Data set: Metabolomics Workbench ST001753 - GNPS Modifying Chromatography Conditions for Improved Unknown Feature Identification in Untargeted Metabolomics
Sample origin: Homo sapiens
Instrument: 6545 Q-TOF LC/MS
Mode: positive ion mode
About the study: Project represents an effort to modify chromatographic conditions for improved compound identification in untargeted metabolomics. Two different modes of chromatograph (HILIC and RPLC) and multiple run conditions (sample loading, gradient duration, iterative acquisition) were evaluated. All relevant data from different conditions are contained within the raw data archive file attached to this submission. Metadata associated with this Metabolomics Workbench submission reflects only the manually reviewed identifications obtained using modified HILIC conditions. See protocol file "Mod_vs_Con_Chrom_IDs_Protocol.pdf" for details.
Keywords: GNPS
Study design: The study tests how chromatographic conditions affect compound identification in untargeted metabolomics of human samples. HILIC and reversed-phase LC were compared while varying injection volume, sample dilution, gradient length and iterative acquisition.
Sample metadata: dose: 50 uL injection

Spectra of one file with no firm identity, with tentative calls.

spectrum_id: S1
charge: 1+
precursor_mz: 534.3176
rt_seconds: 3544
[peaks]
86.0967|10 "C5H12N+",
104.1071|100 "C5H14NO+",
146.9816|6 "C2H5NaO4P+",
351.2509|5 "C19H36NaO4+",
475.2430|93 "C21H41NaO8P+",
476.2454|8,
534.3164|48 "precursor"
ID: Tentatively the lipid LPC 16:0;O (C24H50NO8P, [M+Na]+). (p = 0.97)

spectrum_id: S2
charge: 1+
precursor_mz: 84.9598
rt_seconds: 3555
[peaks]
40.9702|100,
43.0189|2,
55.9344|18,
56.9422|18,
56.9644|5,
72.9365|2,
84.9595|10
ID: Likely inorganic or metal-containing ion. (p = 0.80)

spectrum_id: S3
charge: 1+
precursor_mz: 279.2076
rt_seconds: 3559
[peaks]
57.0700|11 "C4H9+",
73.0395|7 "C2H5N2O+",
163.1115|11 "C11H15O+",
219.1743|100 "C15H23O+",
220.1774|2
ID: Likely formula C16H26N2O2 ([M+H]+, ion C16H27N2O2+). Likely class: Benzene and substituted derivatives. (p = 0.78).
Ranked candidates for C16H26N2O2 [M+H]+: CN(Cc1cc(C(C)(C)C)c(O)c(C(C)(C)C)c1)N=O (in silico), p=0.14 | (3,5-ditert-butyl-4-hydroxyphenyl)methylurea, CC(C)(C)c1cc(CNC(N)=O)cc(C(C)(C)C)c1O, p=0.11 | something else, p=0.75

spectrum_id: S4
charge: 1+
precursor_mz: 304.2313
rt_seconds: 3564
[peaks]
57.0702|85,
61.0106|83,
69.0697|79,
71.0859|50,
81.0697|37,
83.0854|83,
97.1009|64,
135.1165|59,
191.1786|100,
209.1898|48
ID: Candidate ion formulas, none certain: C16H34NO2S+ (92% of fragment height). Small ions: 97.1009 C7H13+, 83.0854 C6H11+, 81.0697 C6H9+, 71.0859 C5H11+, 69.0697 C5H9+, 57.0702 C4H9+.

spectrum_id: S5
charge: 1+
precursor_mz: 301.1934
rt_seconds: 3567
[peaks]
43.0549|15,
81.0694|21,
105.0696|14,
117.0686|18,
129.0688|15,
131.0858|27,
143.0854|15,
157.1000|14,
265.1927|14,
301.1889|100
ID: Small ions: 143.0854 C11H11+, 131.0858 C10H11+, 105.0696 C8H9+, 81.0694 C6H9+.

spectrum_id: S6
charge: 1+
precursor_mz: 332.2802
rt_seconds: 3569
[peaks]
43.0180|14 "C2H3O+",
57.0700|14 "C4H9+",
69.0698|15 "C5H9+",
83.0854|23 "C6H11+",
95.0854|49 "C7H11+",
107.0853|25 "C8H11+",
109.1008|28 "C8H13+",
121.1007|20 "C9H13+",
135.1166|100 "C10H15+",
153.1270|26 "C10H17O+"
ID: Likely formula C18H34O4 ([M+NH4]+, ion C18H38NO4+). (p = 0.88).
Ranked candidates for C18H34O4 [M+NH4]+: CC(C)CC(C)(C#CC(C)(CC(C)C)OCCO)OCCO, p=0.29 | something else, p=0.71

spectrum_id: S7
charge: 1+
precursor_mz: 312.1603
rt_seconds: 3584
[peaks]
69.0697|28 "C5H9+",
86.0948|18,
112.0754|71 "C6H10NO+",
131.0489|14 "C9H7O+",
141.0701|34 "C11H9+",
161.0589|15 "C10H9O2+",
169.0648|75 "C12H9O+",
197.0590|20 "C13H9O2+",
199.0758|35 "C13H11O2+",
227.0700|100 "C14H11O3+"
ID: [M+H]+ of C19H21NO3; best candidate, uncertain: Piperettine, O=C(C=CC=CC=Cc1ccc2c(c1)OCO2)N1CCCCC1. (p = 0.70).
Ranked candidates for C19H21NO3 [M+H]+: Piperettine, O=C(C=CC=CC=Cc1ccc2c(c1)OCO2)N1CCCCC1, p=0.70 | something else, p=0.30

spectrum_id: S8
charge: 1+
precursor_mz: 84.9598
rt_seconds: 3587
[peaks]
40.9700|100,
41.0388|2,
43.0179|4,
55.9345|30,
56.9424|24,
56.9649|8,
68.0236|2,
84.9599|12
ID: Likely inorganic or metal-containing ion. (p = 0.80)

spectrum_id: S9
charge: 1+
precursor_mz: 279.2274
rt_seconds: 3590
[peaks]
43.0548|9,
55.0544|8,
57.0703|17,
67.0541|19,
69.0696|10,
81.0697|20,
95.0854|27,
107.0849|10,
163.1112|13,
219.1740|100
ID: Small ions: 69.0696 C5H9+, 67.0541 C5H7+, 57.0703 C4H9+, 55.0544 C4H7+, 43.0548 C3H7+.

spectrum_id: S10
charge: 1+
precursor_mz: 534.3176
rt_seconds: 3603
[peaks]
86.0960|7 "C5H12N+",
104.1068|93 "C5H14NO+",
105.1094|3,
184.0729|74 "C5H15NO4P+",
185.0764|4,
351.2523|2,
475.2412|4,
516.3082|10 "C26H47NO7P+",
517.3098|3,
534.3185|100 "precursor"
ID: Probably PC 18:2, C26H48NO8P, as [M+H]+. (p = 0.87)

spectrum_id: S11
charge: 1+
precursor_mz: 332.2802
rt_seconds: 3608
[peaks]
57.0701|21 "C4H9+",
83.0856|23 "C6H11+",
95.0853|17 "C7H11+",
107.0851|19 "C8H11+",
109.1011|14 "C8H13+",
121.1008|24 "C9H13+",
135.1168|100 "C10H15+",
153.1269|11 "C10H17O+",
191.1796|11,
209.1894|11
ID: Likely formula C18H34O4 ([M+NH4]+, ion C18H38NO4+). (p = 0.87).
Ranked candidates for C18H34O4 [M+NH4]+: CC(C)CC(C)(C#CC(C)(CC(C)C)OCCO)OCCO, p=0.29 | something else, p=0.71

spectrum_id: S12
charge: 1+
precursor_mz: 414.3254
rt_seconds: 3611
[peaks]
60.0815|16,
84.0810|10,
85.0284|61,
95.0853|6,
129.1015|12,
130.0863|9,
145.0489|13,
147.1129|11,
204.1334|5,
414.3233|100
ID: Small ions: 147.1129 C6H15N2O2+, 130.0863 C6H12NO2+, 95.0853 C7H11+, 85.0284 C4H5O2+, 84.0810 C5H10N+.

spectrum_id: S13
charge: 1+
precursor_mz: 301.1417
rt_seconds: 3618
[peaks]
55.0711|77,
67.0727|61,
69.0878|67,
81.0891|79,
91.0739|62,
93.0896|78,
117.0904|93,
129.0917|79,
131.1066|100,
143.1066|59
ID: Small ions: 143.1066 C8H15O2+, 131.1066 C7H15O2+.

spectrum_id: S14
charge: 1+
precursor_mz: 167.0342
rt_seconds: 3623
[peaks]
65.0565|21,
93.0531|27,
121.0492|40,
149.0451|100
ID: Likely siloxane background ion. (p = 0.95)

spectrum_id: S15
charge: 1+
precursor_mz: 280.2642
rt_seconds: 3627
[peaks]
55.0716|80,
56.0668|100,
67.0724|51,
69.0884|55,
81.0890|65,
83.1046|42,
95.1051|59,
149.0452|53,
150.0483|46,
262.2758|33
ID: The ion is C18H34NO+. A better scan would help confirm this. Some main peaks are unassigned, so the spectrum may be mixed.
